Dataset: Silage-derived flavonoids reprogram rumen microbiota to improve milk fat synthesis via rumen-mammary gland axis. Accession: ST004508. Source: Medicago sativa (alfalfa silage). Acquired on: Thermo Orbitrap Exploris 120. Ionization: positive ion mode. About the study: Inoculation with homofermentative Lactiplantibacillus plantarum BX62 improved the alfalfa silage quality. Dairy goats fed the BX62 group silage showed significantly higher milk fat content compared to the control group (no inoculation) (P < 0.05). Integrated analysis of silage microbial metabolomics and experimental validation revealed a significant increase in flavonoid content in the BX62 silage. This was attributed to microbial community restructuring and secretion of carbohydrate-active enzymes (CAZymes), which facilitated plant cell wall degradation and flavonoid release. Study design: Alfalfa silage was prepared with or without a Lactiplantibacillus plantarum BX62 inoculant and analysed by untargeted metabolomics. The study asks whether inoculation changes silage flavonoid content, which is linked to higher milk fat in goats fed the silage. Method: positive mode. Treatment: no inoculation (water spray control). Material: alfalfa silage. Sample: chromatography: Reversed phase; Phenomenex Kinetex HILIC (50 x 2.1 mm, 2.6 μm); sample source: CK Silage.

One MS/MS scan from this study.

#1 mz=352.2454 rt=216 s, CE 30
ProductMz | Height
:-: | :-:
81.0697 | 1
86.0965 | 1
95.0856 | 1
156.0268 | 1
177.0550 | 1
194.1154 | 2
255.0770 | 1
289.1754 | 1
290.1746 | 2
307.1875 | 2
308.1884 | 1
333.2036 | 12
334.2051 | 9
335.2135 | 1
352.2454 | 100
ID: Low-mass fragments fit 95.0856 C7H11+, 86.0965 C5H12N+, 81.0697 C6H9+. The spectrum may be mixed.
